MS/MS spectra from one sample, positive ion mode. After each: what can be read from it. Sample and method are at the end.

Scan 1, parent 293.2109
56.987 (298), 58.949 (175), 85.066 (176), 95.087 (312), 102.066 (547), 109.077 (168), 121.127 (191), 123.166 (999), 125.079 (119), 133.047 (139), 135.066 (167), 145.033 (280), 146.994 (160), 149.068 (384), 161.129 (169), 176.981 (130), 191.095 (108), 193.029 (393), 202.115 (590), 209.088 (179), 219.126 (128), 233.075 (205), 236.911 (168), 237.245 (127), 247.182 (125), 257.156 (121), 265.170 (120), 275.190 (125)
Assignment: Unassigned. Eluted at 10.5 min.

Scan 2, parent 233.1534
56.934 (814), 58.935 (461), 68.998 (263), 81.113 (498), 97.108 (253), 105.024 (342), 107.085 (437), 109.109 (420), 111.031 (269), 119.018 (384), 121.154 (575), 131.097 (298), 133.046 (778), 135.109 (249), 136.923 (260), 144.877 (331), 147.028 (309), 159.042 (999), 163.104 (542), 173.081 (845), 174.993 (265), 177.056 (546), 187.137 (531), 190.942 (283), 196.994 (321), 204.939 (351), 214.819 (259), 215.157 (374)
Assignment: Not annotated. Eluted at 10.5 min.

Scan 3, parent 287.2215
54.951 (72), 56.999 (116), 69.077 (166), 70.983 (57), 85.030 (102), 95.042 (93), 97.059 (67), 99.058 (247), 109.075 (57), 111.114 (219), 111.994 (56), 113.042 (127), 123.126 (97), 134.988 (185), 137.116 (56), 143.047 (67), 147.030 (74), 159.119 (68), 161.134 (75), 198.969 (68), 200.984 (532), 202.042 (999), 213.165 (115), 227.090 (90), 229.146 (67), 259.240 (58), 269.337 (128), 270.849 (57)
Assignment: Ion formula probably C16H31O4+. Much of the strong signal is not assigned to this ion. Eluted at 10.5 min.

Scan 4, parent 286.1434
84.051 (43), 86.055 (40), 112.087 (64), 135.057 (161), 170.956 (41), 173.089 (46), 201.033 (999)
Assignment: Ion formula C17H20NO3+; adduct and structure open. A better scan would help confirm this. Much of the strong signal is not assigned to this ion. Eluted at 10.5 min.

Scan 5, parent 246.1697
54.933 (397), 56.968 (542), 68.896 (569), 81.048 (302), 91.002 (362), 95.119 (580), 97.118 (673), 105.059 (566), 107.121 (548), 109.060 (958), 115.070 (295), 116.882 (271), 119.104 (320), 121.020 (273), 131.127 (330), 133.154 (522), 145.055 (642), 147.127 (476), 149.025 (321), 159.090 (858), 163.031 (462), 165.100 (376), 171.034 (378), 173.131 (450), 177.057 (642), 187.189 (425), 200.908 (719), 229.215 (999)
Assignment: Ion formula probably C12H24NO4+. Much of the strong signal is not assigned to this ion. Eluted at 10.5 min.

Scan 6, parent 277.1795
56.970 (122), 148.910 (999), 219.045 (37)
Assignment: Ion formula probably C17H25O3+. A better scan would help confirm this. Much of the strong signal is not assigned to this ion. Eluted at 10.5 min.

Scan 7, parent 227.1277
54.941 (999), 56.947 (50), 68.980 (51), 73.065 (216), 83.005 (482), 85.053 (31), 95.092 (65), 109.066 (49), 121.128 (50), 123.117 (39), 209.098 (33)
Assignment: Ion formula C12H19O4+; adduct and structure open. A better scan would help confirm this. Much of the strong signal is not assigned to this ion. Eluted at 10.5 min.

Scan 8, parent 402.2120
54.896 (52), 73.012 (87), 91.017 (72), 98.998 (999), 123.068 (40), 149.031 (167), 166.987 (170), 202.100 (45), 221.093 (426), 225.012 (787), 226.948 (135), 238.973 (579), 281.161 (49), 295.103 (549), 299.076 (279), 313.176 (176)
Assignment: Reads as siloxane background ion. A better scan would help confirm this. Eluted at 10.5 min.

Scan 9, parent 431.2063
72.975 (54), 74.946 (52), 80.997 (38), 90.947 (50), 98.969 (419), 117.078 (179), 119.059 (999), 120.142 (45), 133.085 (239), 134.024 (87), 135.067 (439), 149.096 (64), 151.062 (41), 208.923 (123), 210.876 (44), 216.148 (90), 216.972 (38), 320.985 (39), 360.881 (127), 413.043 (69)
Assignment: Ion formula C24H31O7+; adduct and structure open. A better scan would help confirm this. Much of the strong signal is not assigned to this ion. Eluted at 10.5 min.

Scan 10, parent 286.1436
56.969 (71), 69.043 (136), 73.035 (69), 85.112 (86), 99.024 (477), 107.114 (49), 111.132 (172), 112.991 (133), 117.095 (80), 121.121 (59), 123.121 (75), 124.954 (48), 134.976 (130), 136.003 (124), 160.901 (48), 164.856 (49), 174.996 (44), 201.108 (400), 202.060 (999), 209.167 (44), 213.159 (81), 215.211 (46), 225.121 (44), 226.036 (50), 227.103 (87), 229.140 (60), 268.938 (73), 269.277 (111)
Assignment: Ion formula C17H20NO3+; adduct and structure open. A better scan would help confirm this. Much of the strong signal is not assigned to this ion. Eluted at 10.5 min.

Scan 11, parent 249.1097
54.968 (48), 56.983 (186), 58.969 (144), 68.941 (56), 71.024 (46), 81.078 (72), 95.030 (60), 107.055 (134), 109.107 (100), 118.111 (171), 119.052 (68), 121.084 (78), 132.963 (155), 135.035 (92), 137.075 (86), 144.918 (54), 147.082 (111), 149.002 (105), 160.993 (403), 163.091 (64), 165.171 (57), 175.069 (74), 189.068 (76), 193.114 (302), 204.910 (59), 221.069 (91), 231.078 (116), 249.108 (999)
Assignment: Ion formula probably C12H18NaO4+. This ion alone may not settle the call. Much of the strong signal is not assigned to this ion. Eluted at 10.5 min.

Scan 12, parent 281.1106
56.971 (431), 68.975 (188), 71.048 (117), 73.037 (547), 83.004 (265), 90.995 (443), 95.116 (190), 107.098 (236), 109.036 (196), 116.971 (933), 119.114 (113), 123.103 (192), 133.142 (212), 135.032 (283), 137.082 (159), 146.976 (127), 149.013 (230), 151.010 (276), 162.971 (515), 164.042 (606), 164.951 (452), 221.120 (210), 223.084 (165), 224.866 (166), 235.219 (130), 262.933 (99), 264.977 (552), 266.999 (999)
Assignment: Ion formula probably C17H17N2S+. This ion alone may not settle the call. Eluted at 10.5 min.

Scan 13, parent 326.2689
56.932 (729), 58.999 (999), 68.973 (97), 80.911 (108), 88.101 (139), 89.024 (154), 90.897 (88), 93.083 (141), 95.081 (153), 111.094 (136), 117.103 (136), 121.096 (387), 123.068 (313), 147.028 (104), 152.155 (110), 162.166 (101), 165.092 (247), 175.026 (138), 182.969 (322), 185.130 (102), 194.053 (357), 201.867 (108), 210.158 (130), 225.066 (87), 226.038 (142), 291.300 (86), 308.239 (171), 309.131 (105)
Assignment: Ion formula probably C19H36NO3+. Eluted at 10.5 min.

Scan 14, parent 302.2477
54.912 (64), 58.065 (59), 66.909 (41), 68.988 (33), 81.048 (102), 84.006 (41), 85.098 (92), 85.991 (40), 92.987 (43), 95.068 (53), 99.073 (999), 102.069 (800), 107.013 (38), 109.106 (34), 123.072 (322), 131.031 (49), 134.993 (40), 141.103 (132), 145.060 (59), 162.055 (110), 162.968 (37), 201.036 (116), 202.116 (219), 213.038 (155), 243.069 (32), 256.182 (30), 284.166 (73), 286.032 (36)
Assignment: Ion formula probably C20H32NO+. Much of the strong signal is not assigned to this ion. Eluted at 10.5 min.

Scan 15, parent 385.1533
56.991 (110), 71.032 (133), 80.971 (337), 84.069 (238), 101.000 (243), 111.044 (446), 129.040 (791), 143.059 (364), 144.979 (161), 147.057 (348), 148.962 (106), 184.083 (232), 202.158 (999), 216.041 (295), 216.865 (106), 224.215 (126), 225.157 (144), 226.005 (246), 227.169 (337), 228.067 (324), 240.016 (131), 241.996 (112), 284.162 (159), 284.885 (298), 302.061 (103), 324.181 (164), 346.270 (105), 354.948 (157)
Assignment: Not annotated. Eluted at 10.5 min.

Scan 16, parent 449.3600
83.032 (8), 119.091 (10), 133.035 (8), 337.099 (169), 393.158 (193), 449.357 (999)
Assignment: Ion formula C26H50NaO4+; adduct and structure open. This ion alone may not settle the call. Eluted at 10.6 min.

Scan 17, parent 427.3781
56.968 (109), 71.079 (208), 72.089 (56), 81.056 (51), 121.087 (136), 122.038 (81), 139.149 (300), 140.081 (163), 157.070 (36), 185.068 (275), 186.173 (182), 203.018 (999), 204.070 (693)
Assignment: Ion formula C26H51O4+; adduct and structure open. A better scan would help confirm this. Much of the strong signal is not assigned to this ion. Eluted at 10.6 min.

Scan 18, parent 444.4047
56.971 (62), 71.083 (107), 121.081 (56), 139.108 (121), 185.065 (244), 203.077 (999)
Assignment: Ion formula C26H54NO4+; adduct and structure open. A better scan would help confirm this. Much of the strong signal is not assigned to this ion. Eluted at 10.6 min.

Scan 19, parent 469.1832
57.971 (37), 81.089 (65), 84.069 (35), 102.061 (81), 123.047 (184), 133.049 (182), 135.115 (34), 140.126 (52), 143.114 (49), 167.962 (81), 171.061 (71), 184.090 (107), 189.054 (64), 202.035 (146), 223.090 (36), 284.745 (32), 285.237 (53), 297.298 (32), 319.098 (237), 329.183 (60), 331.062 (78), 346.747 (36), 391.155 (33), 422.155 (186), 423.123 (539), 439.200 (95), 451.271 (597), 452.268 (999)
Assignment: Ion formula probably C24H30NaO8+. This ion alone may not settle the call. Eluted at 10.6 min.

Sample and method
Sample origin: Homo sapiens
Mass spectrometer: Orbitrap Eclipse
Preparation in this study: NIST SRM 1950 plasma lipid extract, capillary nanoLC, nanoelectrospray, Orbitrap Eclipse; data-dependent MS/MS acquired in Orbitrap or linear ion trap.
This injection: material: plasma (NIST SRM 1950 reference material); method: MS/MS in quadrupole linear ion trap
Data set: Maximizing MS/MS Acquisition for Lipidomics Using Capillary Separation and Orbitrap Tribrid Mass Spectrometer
Tags: lipidomics, nanoLC, tribrid instrument
